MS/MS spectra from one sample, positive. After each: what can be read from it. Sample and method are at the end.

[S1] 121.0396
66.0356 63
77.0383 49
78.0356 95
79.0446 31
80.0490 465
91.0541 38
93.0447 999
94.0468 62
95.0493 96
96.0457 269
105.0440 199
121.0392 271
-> Ion C6H5N2O+, likely [M+H]+ of C6H4N2O; structure open. RT = 20 s.
Fragment ions: 121.0392 = C6H5N2O+ precursor | 93.0447 = C5H5N2+

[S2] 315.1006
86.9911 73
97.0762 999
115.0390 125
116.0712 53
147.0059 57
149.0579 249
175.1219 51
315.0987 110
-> Fragments with one fitting formula: 116.0712 C5H10NO2+, 115.0390 C5H7O3+, 97.0762 C5H9N2+. No formula scored well. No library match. RT = 41 s

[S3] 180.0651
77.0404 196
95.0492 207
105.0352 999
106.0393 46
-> Tentative composition C9H10NO3+. The call may need more than this one scan. Much of the strong signal is not assigned to this ion. RT = 96 s

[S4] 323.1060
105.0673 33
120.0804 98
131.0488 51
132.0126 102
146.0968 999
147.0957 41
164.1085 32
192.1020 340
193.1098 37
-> Fragments with one fitting formula: 146.0968 C10H12N+, 120.0804 C8H10N+. No formula scored well. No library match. RT = 184 s

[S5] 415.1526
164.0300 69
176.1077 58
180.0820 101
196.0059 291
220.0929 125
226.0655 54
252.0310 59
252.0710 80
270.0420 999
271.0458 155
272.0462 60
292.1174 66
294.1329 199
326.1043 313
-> Formula candidates: C18H27N2O7S+, score 0.12. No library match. RT = 193 s

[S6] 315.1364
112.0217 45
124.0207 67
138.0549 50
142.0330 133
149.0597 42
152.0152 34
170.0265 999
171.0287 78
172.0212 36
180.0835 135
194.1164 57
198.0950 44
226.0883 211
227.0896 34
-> Formula candidates: C14H23N2O4S+, score 0.09. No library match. RT = 244 s

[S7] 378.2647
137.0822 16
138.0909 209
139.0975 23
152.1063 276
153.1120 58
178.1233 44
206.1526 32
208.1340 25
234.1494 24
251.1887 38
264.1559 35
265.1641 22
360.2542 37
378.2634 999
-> Neutral losses: H2O to 360.2542. Formula candidates: C22H36NO4+, score 0.89. Under C22H36NO4+: fragment formulas: 360.2542 C22H34NO3+, 234.1494 C14H20NO2+, 208.1340 C12H18NO2+, 206.1526 C13H20NO+, 178.1233 C11H16NO+, 152.1063 C9H14NO+, 138.0909 C8H12NO+. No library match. RT = 278 s

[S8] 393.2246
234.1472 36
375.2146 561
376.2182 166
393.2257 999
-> Ion C20H34NaO6+, likely [M+Na]+ of C20H34O6; structure open. RT = 282 s.
Fragment ions: 393.2257 = C20H34NaO6+ precursor | 375.2146 = C20H32NaO5+
Possible structures for C20H34O6 [M+Na]+ (probability): 6-keto-PGF1a, CCCCCC(O)C=CC1C(O)CC(O)C1CC(=O)CCCCC(=O)O 0.38 | CCCCCC(O)C=CC1OC(C(O)CC=CCCCC(=O)O)CC1O 0.09 | CCCCCC(O)C=CC(O)C1CC(O)C(CC=CCCCC(=O)O)O1 0.04 | CCCCCC=CCC(O)C=CC(O)C1CC(O)C(CCCC(=O)O)O1 0.04 | other 0.45

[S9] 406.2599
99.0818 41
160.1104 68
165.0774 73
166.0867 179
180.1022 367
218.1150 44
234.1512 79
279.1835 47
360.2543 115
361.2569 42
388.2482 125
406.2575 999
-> Tentative composition C23H36NO5+. RT = 285 s.
Fragment ions: 406.2575 = C23H36NO5+ precursor | 388.2482 = C23H34NO4+ | 360.2543 = C22H34NO3+ | 279.1835 = C16H25NO3+• | 180.1022 = C10H14NO2+ | 166.0867 = C9H12NO2+ | 165.0774 = C9H11NO2+•

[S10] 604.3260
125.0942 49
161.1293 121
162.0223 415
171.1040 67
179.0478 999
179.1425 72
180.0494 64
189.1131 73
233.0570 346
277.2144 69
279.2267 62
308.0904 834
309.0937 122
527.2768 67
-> Tentative composition C28H50N3O9S+. Likely class: Carboxylic acids and derivatives. RT = 315 s.
Fragment ions: 527.2768 = C26H43N2O7S+ | 279.2267 = C13H31N2O4+ | 189.1131 = C9H17O4+ | 179.1425 = C12H19O+ | 162.0223 = C5H8NO3S+ | 161.1293 = C7H17N2O2+

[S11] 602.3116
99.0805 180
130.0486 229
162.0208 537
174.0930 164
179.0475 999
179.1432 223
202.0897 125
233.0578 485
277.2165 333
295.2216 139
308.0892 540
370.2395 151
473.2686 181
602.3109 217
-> Ion C28H48N3O9S+, likely [M+H]+ of C28H47N3O9S; structure open. Likely class: Carboxylic acids and derivatives. RT = 319 s.
Fragment ions: 602.3109 = C28H48N3O9S+ precursor | 473.2686 = C23H41N2O6S+ | 277.2165 = C18H29O2+ | 202.0897 = C9H16NO2S+ | 179.1432 = C12H19O+ | 130.0486 = C5H8NO3+ | 99.0805 = C6H11O+
Possible structures for C28H47N3O9S [M+H]+ (probability): CCCCCC(=O)CC(C=CCCCCCCCC(=O)O)SCC(NC(=O)CCC(N)C(=O)O)C(=O)NCC(=O)O (in silico) 0.19 | other 0.81

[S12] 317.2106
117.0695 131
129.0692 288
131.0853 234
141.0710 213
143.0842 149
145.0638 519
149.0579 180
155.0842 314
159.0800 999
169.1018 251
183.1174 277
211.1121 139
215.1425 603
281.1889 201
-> [M+H]+ of C20H28O3; best candidate, uncertain: 15-deoxy-PGJ2, CCCCCC=CC=C1C(=O)C=CC1CC=CCCCC(=O)O. RT = 352 s.
Fragment ions: 281.1889 = C20H25O+ | 215.1425 = C15H19O+ | 183.1174 = C14H15+ | 169.1018 = C13H13+ | 159.0800 = C11H11O+ | 145.0638 = C10H9O+ | 131.0853 = C10H11+ | 129.0692 = C10H9+ | 117.0695 = C9H9+
Possible structures (probability): 15-deoxy-PGJ2, CCCCCC=CC=C1C(=O)C=CC1CC=CCCCC(=O)O as [M+H]+ 0.64 | 15-deoxy-Delta(12,14)-prostaglandin A2, CCCCCC=CC=C1C=CC(=O)C1CC=CCCCC(=O)O as [M+H]+ 0.20 | delta-12-PGJ2 (LMFA03010020), CCCCCC(O)CC=C1C(=O)C=CC1CC=CCCCC(=O)O as [M+H-H2O]+ 0.09 | other 0.07

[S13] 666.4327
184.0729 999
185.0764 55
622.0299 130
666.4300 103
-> Likely the lipid PC 25:1;O2 (C33H64NO10P, [M+H]+). RT = 458 s.
Fragment ions: 666.4300 = C33H65NO10P+ precursor | 184.0729 = C5H15NO4P+

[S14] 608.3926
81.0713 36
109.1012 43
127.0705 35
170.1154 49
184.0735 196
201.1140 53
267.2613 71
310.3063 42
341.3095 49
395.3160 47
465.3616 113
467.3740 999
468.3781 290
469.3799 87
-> Tentative composition C30H59NO9P+. The call may need more than this one scan. RT = 495 s.
Fragment ions: 467.3740 = C28H51O5+ | 395.3160 = C24H43O4+ | 184.0735 = C5H15NO4P+ | 109.1012 = C8H13+

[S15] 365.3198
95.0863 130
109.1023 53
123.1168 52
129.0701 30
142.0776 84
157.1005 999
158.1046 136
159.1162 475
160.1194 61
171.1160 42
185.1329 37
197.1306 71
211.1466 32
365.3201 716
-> Tentative composition C27H41+. RT = 497 s.
Fragment ions: 365.3201 = C27H41+ precursor | 171.1160 = C13H15+ | 159.1162 = C12H15+ | 157.1005 = C12H13+ | 123.1168 = C9H15+ | 95.0863 = C7H11+

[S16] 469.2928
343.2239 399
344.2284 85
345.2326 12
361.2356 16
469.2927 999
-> Tentative composition C27H42NaO5+. RT = 505 s.
Fragment ions: 469.2927 = C27H42NaO5+ precursor | 343.2239 = C20H32NaO3+
Possible structures for C27H42O5 [M+Na]+ (probability): CC(C)CCCC(C)C1CCC2C(=CC(=O)OC3(C)CCC(O)CC3=O)C(=O)CCC21C 0.10 | trihydroxy-24-oxocalciol, C=C1C(=CC=C2CCCC3(C)C2CCC3C(C)CC(O)C(=O)C(C)(C)O)CC(O)CC1O 0.04 | other 0.86

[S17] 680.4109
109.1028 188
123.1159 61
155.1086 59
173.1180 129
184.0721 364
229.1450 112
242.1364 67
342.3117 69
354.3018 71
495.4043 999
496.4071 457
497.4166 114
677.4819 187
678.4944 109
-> Tentatively the lipid PS 27:1;O (C33H62NO11P, [M+H]+). RT = 510 s.
Fragment ions: 497.4166 = C30H57O5+ | 495.4043 = C30H55O5+ | 354.3018 = C21H40NO3+ | 229.1450 = C15H19NO+• | 184.0721 = C5H15NO4P+ | 173.1180 = C9H17O3+ | 123.1159 = C9H15+

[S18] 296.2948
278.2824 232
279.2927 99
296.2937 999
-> The ion is C19H38NO+. RT = 536 s.
Fragment ions: 296.2937 = C19H38NO+ precursor | 278.2824 = C19H36N+

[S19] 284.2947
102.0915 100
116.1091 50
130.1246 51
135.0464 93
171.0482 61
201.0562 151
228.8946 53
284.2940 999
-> Ion C18H38NO+, likely [M+H]+ of C18H37NO; structure open. RT = 544 s

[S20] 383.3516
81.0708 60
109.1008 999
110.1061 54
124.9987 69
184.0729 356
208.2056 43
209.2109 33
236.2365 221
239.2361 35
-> Fragments with one fitting formula: 109.1008 C8H13+, 81.0708 C6H9+. No formula scored well. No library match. RT = 551 s

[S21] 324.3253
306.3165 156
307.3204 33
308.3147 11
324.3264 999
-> Ion C21H42NO+, likely [M+H]+ of C21H41NO; structure open. RT = 576 s.
Fragment ions: 324.3264 = C21H42NO+ precursor | 306.3165 = C21H40N+

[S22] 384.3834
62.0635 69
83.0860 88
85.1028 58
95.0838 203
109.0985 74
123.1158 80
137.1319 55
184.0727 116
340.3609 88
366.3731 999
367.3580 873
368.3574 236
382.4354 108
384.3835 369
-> Ion C24H50NO2+, likely [M+H]+ of C24H49NO2; structure open. A better scan would help confirm this. RT = 600 s.
Fragment ions: 384.3835 = C24H50NO2+ precursor | 367.3580 = C24H47O2+ | 366.3731 = C24H48NO+ | 137.1319 = C10H17+ | 123.1158 = C9H15+ | 83.0860 = C6H11+
Possible structures for C24H49NO2 [M+H]+ (probability): NAE 22:0, CCCCCCCCCCCCCCCCCCCCCC(=O)NCCO 0.21 | N-(1-hydroxyhexan-2-yl)octadecanamide, CCCCCCCCCCCCCCCCCC(=O)NC(CO)CCCC 0.04 | other 0.75

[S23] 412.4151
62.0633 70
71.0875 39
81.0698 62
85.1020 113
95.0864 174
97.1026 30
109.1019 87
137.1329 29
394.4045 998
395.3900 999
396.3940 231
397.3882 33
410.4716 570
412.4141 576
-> Neutral losses: NH3 to 395.3900, H2O to 394.4045. Fragments with one fitting formula: 109.1019 C8H13+, 95.0864 C7H11+, 85.1020 C6H13+, 81.0698 C6H9+. No formula scored well. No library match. RT = 636 s

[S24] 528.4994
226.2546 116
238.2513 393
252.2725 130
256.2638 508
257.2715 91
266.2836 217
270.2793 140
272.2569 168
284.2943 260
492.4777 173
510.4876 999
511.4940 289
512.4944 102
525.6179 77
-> Tentatively the lipid Cer 32:0;O3 (C32H65NO4, [M+H]+). RT = 641 s.
Fragment ions: 510.4876 = C32H64NO3+ | 492.4777 = C32H62NO2+ | 284.2943 = C18H38NO+ | 272.2569 = C16H34NO2+ | 270.2793 = C17H36NO+ | 266.2836 = C18H36N+ | 256.2638 = C16H34NO+ | 238.2513 = C16H32N+

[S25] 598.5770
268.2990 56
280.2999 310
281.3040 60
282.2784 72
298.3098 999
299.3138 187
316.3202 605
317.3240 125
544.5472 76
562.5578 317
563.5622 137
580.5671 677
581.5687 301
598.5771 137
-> Tentatively the lipid Cer 37:0;O3 (C37H75NO4, [M+H]+). RT = 691 s.
Fragment ions: 598.5771 = C37H76NO4+ precursor | 580.5671 = C37H74NO3+ | 562.5578 = C37H72NO2+ | 544.5472 = C37H70NO+ | 316.3202 = C19H42NO2+ | 298.3098 = C19H40NO+ | 282.2784 = C18H36NO+ | 280.2999 = C19H38N+ | 268.2990 = C18H38N+

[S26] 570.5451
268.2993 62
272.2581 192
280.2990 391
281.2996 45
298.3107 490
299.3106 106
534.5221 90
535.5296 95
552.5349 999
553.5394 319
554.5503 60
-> Tentatively the lipid Cer 35:0;O3 (C35H71NO4, [M+H]+). RT = 691 s.
Fragment ions: 552.5349 = C35H70NO3+ | 534.5221 = C35H68NO2+ | 298.3107 = C19H40NO+ | 280.2990 = C19H38N+ | 272.2581 = C16H34NO2+ | 268.2993 = C18H38N+

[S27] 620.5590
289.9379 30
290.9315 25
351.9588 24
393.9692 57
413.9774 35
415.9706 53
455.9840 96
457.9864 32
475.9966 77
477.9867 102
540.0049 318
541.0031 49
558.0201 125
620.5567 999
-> The ion is C37H75NNaO4+. Another ion of the same compound would help confirm this. RT = 693 s

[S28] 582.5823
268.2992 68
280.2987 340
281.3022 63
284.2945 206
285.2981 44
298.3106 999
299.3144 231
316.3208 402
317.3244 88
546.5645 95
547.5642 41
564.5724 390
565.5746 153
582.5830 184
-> Likely the lipid Cer 37:0;O2 (C37H75NO3, [M+H]+). RT = 785 s.
Fragment ions: 582.5830 = C37H76NO3+ precursor | 564.5724 = C37H74NO2+ | 316.3208 = C19H42NO2+ | 298.3106 = C19H40NO+ | 284.2945 = C18H38NO+ | 280.2987 = C19H38N+ | 268.2992 = C18H38N+

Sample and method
Source given for the study: food metagenome
Instrument: maXis
Study design: A large collection of diverse food and beverage samples analysed by untargeted LC-MS/MS under the Global FoodOmics protocol. The data are used to build a food chemical inventory and molecular family trees (Qemistree). There is no experimental intervention.
Run details: material: rabbit ear (ear cross section); method: dilution 5x
Project: GFOP - subsets - Qemistree
Keywords: food, global foodomics
Accession: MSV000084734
